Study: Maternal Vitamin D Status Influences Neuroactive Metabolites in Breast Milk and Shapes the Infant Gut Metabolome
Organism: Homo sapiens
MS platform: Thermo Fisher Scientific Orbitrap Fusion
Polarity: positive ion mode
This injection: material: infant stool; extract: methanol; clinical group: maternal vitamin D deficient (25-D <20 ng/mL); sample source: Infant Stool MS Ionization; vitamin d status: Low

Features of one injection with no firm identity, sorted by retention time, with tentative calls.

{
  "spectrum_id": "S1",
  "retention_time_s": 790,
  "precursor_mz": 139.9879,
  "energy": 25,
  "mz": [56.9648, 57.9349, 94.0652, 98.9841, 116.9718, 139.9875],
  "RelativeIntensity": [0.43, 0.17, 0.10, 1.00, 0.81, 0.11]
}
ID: Reads as inorganic or metal-containing ion.

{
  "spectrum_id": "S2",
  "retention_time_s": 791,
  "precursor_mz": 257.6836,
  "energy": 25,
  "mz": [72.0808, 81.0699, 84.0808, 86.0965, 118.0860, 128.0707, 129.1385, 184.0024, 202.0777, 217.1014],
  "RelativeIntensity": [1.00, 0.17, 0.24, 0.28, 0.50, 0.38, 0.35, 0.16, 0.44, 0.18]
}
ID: No confident match or formula.

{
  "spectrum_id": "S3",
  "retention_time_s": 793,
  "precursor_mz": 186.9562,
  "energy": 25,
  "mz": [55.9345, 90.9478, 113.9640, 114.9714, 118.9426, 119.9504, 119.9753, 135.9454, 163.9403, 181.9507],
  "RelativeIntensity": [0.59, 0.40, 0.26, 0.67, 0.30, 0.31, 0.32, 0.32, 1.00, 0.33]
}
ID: Reads as inorganic or metal-containing ion.

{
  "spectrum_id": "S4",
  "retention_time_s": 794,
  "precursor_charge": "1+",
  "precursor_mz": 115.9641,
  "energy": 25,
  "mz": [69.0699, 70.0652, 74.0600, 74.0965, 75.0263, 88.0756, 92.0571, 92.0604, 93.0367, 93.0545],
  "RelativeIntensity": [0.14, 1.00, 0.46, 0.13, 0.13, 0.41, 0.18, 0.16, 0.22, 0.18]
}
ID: Unassigned.

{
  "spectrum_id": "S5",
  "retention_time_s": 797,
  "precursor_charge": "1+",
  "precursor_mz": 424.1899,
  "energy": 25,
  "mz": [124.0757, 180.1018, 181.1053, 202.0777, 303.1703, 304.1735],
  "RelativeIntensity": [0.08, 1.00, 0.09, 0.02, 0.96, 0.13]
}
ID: Candidate ion formulas, none certain: C20H30N3O5S+ (score 0.70, explains 89%). The first would be C20H29N3O5S as [M+H]+. By mass alone: 124.0757 C7H10NO+.

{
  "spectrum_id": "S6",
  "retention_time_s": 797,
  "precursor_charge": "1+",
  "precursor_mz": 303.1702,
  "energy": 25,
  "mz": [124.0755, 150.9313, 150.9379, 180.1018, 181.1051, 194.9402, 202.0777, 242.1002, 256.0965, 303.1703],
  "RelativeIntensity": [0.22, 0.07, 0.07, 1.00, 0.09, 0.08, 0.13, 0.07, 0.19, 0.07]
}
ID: Ion formula probably C17H23N2O3+. The call may need more than this one scan.
Structure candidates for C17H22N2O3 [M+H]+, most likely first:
- CCC1=C(C)C(=O)NC1=Cc1[nH]c(C)c(CCC(=O)O)c1C (0.15)
- CCC1=C(CC)C(=Cc2[nH]cc(CCC(=O)O)c2C)NC1=O (0.03)
- something else (0.82)

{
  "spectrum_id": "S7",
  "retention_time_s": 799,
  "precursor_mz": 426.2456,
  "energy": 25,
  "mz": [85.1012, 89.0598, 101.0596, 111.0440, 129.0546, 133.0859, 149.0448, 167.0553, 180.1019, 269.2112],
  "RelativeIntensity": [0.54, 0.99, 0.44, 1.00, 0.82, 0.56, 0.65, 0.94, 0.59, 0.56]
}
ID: Candidate ion formulas, none certain: C20H37NNaO7+ (score 0.20, explains 93%). By mass alone: 129.0546 C6H9O3+, 111.0440 C6H7O2+, 89.0598 C4H9O2+.

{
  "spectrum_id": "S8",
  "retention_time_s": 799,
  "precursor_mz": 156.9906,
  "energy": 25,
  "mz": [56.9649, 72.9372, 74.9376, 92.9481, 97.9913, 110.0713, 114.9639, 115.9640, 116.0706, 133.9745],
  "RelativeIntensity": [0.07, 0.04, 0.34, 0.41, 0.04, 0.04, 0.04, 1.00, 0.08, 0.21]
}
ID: Reads as inorganic or metal-containing ion.

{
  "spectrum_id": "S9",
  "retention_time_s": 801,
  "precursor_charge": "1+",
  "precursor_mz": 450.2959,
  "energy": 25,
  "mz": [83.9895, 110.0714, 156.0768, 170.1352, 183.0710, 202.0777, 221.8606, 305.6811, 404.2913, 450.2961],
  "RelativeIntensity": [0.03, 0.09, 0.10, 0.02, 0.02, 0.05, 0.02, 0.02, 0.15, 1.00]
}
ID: Ion formula probably C24H40N3O5+.

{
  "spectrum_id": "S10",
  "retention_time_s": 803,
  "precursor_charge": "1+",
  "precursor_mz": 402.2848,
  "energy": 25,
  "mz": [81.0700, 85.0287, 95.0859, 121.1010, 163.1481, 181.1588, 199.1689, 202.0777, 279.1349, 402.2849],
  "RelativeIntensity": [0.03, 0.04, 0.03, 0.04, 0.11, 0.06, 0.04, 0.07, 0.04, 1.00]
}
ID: Ion formula probably C21H40NO6+. The call may need more than this one scan.

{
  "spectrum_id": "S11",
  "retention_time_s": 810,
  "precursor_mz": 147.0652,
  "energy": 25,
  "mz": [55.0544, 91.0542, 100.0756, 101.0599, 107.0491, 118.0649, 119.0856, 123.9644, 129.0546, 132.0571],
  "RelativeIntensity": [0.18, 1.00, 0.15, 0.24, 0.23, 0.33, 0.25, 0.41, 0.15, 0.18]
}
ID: C6H11O4+; most likely C6H10O4 as [M+H]+. No structure assigned. Some main peaks are unassigned, so the spectrum may be mixed. The spectrum may be mixed.

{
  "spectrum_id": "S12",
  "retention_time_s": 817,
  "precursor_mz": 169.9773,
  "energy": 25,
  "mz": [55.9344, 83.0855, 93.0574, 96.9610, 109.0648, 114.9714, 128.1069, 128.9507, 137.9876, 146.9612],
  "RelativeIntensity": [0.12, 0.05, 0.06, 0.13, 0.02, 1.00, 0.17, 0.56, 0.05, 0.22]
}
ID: Reads as inorganic or metal-containing ion.

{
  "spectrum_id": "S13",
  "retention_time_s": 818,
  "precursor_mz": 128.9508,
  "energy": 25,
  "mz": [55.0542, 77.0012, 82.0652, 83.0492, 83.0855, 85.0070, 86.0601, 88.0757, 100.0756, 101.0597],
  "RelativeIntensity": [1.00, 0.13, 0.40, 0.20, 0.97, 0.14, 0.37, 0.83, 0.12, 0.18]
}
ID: No annotation.

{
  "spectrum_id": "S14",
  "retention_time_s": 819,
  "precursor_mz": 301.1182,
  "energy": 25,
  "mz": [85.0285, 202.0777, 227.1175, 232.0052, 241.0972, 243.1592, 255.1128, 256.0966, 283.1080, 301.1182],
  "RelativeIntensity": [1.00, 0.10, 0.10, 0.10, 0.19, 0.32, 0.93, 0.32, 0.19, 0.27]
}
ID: Composition C16H17N2O4+; not identified further. This scan alone may not settle the call.

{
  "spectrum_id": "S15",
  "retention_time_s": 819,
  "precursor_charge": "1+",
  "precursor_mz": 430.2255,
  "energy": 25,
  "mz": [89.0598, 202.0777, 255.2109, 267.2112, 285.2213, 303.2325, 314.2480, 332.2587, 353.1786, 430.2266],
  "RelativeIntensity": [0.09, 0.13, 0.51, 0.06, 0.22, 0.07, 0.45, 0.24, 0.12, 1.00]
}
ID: By mass alone: 89.0598 C4H9O2+.

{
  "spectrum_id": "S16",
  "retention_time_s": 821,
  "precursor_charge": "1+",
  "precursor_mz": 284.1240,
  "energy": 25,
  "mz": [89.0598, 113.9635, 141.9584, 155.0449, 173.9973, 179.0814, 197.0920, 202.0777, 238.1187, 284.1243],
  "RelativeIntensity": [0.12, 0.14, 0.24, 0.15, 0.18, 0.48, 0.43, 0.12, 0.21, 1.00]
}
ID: Ion formula probably C12H18N3O5+.

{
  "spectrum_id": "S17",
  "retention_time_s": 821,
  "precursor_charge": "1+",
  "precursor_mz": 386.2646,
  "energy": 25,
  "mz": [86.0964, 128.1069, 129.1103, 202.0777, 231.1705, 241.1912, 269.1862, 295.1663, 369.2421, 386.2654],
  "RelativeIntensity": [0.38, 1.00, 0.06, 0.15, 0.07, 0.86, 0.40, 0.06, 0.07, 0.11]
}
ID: C19H36N3O5+; most likely C19H35N3O5 as [M+H]+. No structure assigned.

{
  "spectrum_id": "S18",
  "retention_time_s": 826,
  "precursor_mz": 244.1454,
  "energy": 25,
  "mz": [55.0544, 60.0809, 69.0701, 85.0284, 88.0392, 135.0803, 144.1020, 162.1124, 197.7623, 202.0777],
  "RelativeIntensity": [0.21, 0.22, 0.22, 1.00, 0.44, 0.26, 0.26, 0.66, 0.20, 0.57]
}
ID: By mass alone: 135.0803 C9H11O+, 69.0701 C5H9+, 60.0809 C3H10N+.

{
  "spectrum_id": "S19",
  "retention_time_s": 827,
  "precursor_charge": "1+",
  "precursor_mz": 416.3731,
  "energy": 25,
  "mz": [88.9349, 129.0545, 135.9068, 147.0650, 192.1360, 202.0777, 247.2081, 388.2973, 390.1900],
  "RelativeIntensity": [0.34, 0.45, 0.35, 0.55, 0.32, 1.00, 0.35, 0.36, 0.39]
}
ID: Ion formula probably C24H50NO4+.

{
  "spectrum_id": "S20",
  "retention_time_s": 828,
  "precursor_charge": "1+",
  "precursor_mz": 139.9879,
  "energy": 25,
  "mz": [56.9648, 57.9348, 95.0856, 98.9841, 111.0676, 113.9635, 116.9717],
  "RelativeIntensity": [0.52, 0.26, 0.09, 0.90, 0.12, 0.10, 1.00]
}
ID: Reads as inorganic or metal-containing ion.

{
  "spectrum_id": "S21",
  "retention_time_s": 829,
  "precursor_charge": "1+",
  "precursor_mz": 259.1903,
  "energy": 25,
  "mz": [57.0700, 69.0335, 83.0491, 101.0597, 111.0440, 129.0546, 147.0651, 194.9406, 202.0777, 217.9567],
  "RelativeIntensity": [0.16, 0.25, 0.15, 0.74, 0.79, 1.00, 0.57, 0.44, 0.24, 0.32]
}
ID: Likely Mono(2-ethylhexyl) adipate, CCCCC(CC)COC(=O)CCCCC(=O)O or a close isomer (C14H26O4, [M+H]+). Class: Fatty Acyls.
Structure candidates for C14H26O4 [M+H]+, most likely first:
- Mono(2-ethylhexyl) adipate, CCCCC(CC)COC(=O)CCCCC(=O)O (0.19)
- Diisobutyl adipate, CC(C)COC(=O)CCCCC(=O)OCC(C)C (0.04)
- something else (0.77)

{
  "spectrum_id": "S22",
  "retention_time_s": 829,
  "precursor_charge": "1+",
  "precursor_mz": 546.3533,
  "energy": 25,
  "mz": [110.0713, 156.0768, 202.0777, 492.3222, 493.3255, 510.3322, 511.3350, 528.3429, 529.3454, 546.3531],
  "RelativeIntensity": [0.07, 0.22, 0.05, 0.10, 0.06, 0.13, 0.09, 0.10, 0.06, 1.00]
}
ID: Tentatively His-CA, CC(CCC(=O)NC(Cc1cnc[nH]1)C(=O)O)C1CCC2C3C(O)CC4CC(O)CCC4(C)C3CC(O)C12C (C30H47N3O6, [M+H]+). Class: Steroids and steroid derivatives.
Structure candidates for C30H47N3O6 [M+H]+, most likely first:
- His-CA, CC(CCC(=O)NC(Cc1cnc[nH]1)C(=O)O)C1CCC2C3C(O)CC4CC(O)CCC4(C)C3CC(O)C12C (0.51)
- something else (0.49)

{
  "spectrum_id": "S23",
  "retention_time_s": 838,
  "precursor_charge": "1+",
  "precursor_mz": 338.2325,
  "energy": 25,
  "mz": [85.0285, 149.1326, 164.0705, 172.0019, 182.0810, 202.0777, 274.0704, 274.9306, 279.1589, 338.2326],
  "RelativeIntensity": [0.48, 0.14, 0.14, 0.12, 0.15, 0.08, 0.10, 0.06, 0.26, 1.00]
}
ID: Ion formula probably C19H32NO4+.

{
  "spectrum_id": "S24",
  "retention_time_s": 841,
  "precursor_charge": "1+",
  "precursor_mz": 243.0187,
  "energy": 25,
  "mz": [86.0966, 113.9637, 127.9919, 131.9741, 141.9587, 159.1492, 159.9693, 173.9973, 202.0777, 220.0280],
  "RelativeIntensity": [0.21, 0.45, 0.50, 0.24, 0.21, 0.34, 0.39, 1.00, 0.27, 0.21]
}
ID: Unassigned.

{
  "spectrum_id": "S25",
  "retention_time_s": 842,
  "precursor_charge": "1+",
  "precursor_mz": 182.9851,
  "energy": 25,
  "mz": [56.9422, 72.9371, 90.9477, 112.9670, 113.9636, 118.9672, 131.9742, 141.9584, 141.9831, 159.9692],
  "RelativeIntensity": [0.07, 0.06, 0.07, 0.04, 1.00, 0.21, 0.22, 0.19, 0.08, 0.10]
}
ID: Reads as inorganic or metal-containing ion.

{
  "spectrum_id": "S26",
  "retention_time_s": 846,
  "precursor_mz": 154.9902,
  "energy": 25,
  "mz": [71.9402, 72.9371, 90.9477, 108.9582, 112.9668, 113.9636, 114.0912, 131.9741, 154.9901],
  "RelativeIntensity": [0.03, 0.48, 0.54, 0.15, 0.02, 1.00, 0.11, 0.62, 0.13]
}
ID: Reads as inorganic or metal-containing ion.

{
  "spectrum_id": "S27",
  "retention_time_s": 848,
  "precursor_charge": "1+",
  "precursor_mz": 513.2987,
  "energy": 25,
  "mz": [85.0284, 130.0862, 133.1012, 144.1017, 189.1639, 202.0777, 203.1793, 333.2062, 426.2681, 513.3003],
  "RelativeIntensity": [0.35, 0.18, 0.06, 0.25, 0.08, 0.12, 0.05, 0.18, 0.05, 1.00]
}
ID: Candidate ion formulas, none certain: C26H45N2O6S+ (score 0.66, explains 83%). By mass alone: 144.1017 C7H14NO2+, 130.0862 C6H12NO2+, 85.0284 C4H5O2+.

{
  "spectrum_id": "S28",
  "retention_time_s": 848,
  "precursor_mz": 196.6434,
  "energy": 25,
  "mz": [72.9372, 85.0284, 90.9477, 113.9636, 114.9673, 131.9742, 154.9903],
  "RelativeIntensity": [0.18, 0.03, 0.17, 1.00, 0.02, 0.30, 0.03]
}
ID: Reads as inorganic or metal-containing ion.

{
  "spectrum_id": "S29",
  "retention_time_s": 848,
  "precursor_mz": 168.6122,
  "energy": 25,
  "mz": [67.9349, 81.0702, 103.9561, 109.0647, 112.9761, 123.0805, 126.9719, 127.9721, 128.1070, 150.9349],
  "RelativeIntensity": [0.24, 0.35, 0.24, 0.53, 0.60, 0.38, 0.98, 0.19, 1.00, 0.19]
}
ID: No annotation.

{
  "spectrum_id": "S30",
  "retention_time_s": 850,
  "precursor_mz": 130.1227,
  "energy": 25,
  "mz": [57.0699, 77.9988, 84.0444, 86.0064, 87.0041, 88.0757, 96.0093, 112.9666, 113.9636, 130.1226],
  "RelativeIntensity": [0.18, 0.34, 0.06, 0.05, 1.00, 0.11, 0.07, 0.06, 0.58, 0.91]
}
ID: C7H16NO+; most likely C7H15NO as [M+H]+. No structure assigned. Some main peaks are unassigned, so the spectrum may be mixed.
